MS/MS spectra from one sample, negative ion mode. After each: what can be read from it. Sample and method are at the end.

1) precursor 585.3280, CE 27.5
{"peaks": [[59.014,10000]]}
Ion formula probably C30H49O11-.
Peak assignments: 59.014 = C2H3O2-

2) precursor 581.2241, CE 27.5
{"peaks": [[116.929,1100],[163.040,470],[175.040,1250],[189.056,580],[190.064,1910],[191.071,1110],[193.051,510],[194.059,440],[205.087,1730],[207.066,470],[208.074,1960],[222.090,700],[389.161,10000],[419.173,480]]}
[M-H]- of C28H38O13; a weak lead is Tortoside B (Manglieside E), COc1cc(C2OCC(Cc3cc(OC)c(OC4OC(CO)C(O)C(O)C4O)c(OC)c3)C2CO)cc(OC)c1O or something close to it.
Peak assignments: 389.161 = C21H25O7-; 208.074 = C11H12O4-•; 207.066 = C11H11O4-; 205.087 = C12H13O3-; 193.051 = C10H9O4-; 191.071 = C11H11O3-; 190.064 = C11H10O3-•; 189.056 = C11H9O3-; 175.040 = C10H7O3-; 163.040 = C9H7O3-

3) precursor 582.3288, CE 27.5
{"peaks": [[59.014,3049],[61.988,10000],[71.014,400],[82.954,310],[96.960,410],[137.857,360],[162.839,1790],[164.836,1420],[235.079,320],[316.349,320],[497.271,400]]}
Ion formula probably C30H48NO10-.
Peak assignments: 71.014 = C3H3O2-; 59.014 = C2H3O2-

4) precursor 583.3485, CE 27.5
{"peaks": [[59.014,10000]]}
Ion formula probably C31H51O10-.
Peak assignments: 59.014 = C2H3O2-

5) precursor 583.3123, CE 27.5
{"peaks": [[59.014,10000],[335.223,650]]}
Ion formula probably C30H47O11-.
Peak assignments: 335.223 = C20H31O4-; 59.014 = C2H3O2-

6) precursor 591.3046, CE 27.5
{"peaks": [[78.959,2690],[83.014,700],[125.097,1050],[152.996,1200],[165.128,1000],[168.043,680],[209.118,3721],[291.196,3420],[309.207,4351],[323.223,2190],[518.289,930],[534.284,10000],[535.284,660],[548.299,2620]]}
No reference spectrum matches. No confident formula. Mass differences fit HNCO to 548.299. By mass alone: 125.097 C8H13O-, 83.014 C4H3O2-.

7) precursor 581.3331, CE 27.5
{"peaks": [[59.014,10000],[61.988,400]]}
Ion formula probably C31H49O10-.
Ranked candidates for C30H48O8 [M+HCOO]-: Pladienolide B, CCC(O)C(C)C1OC1CC(C)C=CC=C(C)C1OC(=O)CC(O)CCC(C)(O)C(OC(C)=O)C=CC1C: 0.14; CCC(=O)C(C)C1OC1CC(C)C=CC=C(C)C1OC(=O)CC(O)CCC(C)(O)C(OC(C)=O)CCC1C: 0.04; something else: 0.82
Peak assignments: 59.014 = C2H3O2-

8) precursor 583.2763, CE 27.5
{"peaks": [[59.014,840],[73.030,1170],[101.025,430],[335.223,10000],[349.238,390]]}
Ion C29H43O12-, likely [M-H]- of C29H44O12; structure open.
Peak assignments: 335.223 = C20H31O4-; 101.025 = C4H5O3-; 73.030 = C3H5O2-; 59.014 = C2H3O2-

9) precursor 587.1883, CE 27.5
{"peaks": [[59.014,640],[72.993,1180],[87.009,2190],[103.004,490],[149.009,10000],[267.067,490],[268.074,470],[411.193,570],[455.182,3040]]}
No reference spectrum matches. Ranked ion formulas (unconfirmed): C28H31N2O12- (score 0.59, explains 96%). If right, neutral C28H32N2O12, [M-H]-. Assuming C28H31N2O12-: peaks explained: 455.182 C24H27N2O7-, 411.193 C23H27N2O5-, 267.067 C16H11O4-, 149.009 C4H5O6-, 103.004 C3H3O4-, 87.009 C3H3O3-, 72.993 C2HO3-, 59.014 C2H3O2-.

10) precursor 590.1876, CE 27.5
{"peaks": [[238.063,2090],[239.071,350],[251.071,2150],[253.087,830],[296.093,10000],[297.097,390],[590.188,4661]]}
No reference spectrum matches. Ranked ion formulas (unconfirmed): C28H32NO13- (score 0.83, explains 91%). If right, neutral C28H33NO13, [M-H]-. Assuming C28H32NO13-: peaks explained: 296.093 C17H14NO4-, 253.087 C16H13O3-, 251.071 C16H11O3-.

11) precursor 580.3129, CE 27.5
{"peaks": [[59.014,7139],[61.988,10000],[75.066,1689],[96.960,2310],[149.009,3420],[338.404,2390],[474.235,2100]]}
Ion formula probably C30H46NO10-.
Peak assignments: 474.235 = C22H36NO10-; 149.009 = C4H5O6-; 59.014 = C2H3O2-

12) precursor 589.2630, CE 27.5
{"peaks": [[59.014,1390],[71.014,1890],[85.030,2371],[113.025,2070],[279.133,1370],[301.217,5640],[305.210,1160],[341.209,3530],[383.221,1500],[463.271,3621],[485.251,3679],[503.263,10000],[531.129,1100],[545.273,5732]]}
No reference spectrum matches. No confident formula. Mass differences fit CO2 to 545.273, C3H2O3 to 503.263. By mass alone: 113.025 C5H5O3-, 85.030 C4H5O2-, 71.014 C3H3O2-, 59.014 C2H3O2-. Often a marker: 113.025 (hexuronic acid or hexose fragment); isomers are possible.

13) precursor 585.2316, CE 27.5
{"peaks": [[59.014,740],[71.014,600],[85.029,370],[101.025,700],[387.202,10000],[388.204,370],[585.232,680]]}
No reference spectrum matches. No confident formula. By mass alone: 101.025 C4H5O3-, 71.014 C3H3O2-, 59.014 C2H3O2-.

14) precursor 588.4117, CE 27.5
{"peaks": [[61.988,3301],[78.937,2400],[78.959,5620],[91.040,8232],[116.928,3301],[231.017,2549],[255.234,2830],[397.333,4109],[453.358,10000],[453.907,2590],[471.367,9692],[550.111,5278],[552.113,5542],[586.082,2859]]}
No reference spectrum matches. No confident formula. By mass alone: 91.040 C3H7O3-.

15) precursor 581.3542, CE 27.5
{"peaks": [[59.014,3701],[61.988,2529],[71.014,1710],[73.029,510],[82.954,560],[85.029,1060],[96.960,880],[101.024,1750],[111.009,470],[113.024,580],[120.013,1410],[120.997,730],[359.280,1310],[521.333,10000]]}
Ion formula probably C28H53O12-.
Peak assignments: 521.333 = C26H49O10- (C2H4O2 lost); 359.280 = C20H39O5-; 113.024 = C5H5O3-; 111.009 = C5H3O3-; 101.024 = C4H5O3-; 85.029 = C4H5O2-; 73.029 = C3H5O2-; 71.014 = C3H3O2-; 59.014 = C2H3O2-

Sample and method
Study organism: Sagittaria trifolia
Mass spectrometer: Q Exactive
Project: Reference metabolome of Sagittaria trifolia, several tissues, redundant spectra removed
